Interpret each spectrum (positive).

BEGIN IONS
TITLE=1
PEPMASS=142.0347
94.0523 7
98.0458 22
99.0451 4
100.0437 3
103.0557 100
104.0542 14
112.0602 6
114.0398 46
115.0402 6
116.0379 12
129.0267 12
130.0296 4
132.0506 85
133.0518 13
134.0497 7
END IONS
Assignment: Neutral losses: CO to 114.0398, CO2 to 98.0458. It comes off at 1.0 min.

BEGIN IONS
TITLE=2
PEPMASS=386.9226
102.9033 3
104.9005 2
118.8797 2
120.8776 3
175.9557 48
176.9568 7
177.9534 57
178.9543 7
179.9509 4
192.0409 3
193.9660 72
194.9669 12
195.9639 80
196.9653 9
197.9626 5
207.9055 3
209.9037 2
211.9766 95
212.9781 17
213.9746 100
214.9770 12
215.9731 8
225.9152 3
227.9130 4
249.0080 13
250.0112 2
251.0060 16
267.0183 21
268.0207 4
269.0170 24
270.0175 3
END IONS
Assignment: Reads as inorganic or metal-containing ion. It comes off at 1.0 min.

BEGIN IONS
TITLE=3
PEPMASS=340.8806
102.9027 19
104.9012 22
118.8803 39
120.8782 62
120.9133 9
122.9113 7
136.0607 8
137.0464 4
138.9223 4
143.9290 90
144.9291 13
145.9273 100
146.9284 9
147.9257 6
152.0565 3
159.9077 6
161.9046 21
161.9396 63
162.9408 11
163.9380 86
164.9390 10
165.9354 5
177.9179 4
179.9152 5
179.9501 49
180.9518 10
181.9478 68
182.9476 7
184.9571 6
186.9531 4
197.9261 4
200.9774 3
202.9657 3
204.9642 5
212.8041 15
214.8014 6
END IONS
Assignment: Reads as inorganic or metal-containing ion. It comes off at 1.0 min.

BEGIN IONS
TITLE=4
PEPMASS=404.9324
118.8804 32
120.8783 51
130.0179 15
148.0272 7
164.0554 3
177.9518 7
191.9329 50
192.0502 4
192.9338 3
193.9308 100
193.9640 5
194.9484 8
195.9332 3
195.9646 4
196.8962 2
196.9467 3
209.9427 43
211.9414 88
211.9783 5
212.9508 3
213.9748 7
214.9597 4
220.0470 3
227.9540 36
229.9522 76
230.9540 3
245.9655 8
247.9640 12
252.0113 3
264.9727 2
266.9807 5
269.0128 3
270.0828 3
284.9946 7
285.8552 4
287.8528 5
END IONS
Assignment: Reads as inorganic or metal-containing ion. It comes off at 1.1 min.

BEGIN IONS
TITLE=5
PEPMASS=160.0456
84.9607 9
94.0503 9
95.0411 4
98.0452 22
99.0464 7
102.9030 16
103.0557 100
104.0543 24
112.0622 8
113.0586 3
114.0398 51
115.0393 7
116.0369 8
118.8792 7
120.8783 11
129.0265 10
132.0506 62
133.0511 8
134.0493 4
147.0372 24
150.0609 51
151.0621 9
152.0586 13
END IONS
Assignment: Neutral losses: CO to 132.0506, CH2O2 to 114.0398. It comes off at 1.1 min.

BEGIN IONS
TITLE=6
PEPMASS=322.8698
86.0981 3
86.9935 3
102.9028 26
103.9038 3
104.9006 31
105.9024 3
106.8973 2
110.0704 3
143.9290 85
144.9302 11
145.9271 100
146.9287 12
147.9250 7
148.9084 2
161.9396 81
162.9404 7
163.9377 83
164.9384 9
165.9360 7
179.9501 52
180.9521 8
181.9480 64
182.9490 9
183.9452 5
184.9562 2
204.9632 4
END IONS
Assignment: Reads as inorganic or metal-containing ion. It comes off at 1.1 min.

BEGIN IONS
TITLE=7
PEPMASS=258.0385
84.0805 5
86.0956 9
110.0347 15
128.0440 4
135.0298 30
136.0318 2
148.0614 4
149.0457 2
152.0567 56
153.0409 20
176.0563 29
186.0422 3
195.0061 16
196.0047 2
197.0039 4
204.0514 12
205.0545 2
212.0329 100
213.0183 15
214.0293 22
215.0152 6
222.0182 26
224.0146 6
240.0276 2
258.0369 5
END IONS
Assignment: Ion C8H9ClN5O3+, likely [M+H]+ of C8H8ClN5O3; structure open. It comes off at 1.2 min.
Peak assignments: 110.0347: C4H4N3O+; 135.0298: C5H3N4O+; 148.0614: C6H6N5+; 152.0567: C5H6N5O+; 153.0409: C5H5N4O2+; 176.0563: C7H6N5O+; 204.0514: C8H6N5O2+; 212.0329: C7H7ClN5O+; 213.0183: C7H6ClN4O2+; 222.0182: C8H5ClN5O+; 258.0369: C8H9ClN5O3+ (precursor)

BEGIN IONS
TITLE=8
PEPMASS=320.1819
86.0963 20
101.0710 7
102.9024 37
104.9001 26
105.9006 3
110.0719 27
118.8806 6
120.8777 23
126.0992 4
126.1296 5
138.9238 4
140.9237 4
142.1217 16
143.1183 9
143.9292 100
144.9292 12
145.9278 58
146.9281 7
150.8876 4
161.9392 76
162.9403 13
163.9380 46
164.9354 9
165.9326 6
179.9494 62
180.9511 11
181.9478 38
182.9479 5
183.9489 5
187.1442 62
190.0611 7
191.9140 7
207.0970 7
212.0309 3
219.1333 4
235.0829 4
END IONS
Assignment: Low-mass fragments fit 143.1183 C7H15N2O+, 110.0719 C5H8N3+, 101.0710 C4H9N2O+, 86.0963 C5H12N+. It comes off at 1.2 min.

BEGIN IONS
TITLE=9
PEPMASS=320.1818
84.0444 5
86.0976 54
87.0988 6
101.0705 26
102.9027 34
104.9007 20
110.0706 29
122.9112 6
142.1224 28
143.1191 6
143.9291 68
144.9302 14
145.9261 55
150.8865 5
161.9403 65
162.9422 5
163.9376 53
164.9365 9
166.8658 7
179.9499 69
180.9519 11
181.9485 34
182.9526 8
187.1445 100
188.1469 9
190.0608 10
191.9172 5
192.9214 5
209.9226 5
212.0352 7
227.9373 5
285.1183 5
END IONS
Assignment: Best ion formula, uncertain: C13H26N3O6+. The call may need more than this one scan. Much of the strong signal is not assigned to this ion. It comes off at 1.2 min.

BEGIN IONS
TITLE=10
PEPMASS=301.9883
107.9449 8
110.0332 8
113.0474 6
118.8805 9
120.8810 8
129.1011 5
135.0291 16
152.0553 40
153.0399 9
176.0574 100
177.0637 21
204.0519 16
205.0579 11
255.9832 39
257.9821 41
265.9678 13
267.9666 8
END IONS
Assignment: Neutral losses: 2 H2O to 265.9678, CH2O2 to 255.9832. It comes off at 1.5 min.

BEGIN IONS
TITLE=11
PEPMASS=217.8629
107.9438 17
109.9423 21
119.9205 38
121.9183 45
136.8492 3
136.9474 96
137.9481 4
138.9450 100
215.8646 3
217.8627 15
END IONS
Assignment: Reads as inorganic or metal-containing ion. It comes off at 1.5 min.

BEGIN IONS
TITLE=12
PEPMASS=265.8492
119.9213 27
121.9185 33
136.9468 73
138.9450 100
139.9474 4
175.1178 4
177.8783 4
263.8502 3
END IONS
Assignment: Reads as inorganic or metal-containing ion. It comes off at 2.0 min.

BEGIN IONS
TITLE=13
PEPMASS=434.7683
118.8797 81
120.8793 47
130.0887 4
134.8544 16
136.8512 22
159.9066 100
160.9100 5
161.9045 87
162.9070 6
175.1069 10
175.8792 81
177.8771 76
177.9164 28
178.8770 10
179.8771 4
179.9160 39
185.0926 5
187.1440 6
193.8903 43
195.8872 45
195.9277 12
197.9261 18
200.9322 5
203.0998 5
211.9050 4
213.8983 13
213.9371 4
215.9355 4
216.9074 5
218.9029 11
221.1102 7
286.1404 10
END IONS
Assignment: Reads as inorganic or metal-containing ion. It comes off at 2.2 min.

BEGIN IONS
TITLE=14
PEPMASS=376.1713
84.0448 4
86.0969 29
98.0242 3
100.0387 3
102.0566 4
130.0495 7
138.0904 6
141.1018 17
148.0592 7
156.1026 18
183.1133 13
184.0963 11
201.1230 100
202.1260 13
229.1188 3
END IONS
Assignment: Ion C15H26N3O8+, likely [M+H]+ of C15H25N3O8; structure open. Likely class: Polypeptides. It comes off at 2.3 min.
Ranked candidates for C15H25N3O8 [M+H]+: Asp-Ile-Glu, CCC(C)C(NC(=O)C(N)CC(=O)O)C(=O)NC(CCC(=O)O)C(=O)O, p=0.15; Asp-Leu-Glu, CC(C)CC(NC(=O)C(N)CC(=O)O)C(=O)NC(CCC(=O)O)C(=O)O, p=0.04; something else, p=0.81
Peak assignments: 86.0969: C5H12N+; 130.0495: C5H8NO3+; 141.1018: C7H13N2O+; 156.1026: C8H14NO2+; 183.1133: C9H15N2O2+; 184.0963: C9H14NO3+; 201.1230: C9H17N2O3+

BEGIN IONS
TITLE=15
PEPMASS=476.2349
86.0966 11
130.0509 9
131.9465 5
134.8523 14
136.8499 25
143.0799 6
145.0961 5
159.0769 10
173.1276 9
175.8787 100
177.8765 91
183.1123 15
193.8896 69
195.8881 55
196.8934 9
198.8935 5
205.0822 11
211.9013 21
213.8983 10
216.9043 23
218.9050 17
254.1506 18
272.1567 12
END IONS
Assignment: Low-mass fragments fit 159.0769 C6H11N2O3+, 86.0966 C5H12N+. It comes off at 2.6 min.

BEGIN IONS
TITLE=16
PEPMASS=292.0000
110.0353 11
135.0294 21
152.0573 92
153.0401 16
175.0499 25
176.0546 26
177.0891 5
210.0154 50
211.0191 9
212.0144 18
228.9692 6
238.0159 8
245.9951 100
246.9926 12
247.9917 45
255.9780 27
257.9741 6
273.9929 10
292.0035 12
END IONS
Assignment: Neutral losses: CH2O2 to 245.9951. Low-mass fragments fit 110.0353 C4H4N3O+. Ranked ion formulas (unconfirmed): C6H8N5O5P2+ 0.12. It comes off at 2.6 min.

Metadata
Organism or sample type: Asparagopsis taxiformis
Acquired on: maXis
Preparation in this study: 50% methanol/water extracts of dried seaweed; LC-MS/MS on a Bruker maXis qTOF.
Sample metadata: extract: 50% methanol/water; material: seaweed thallus
Dataset: Macroalgae samples from Kona, HI
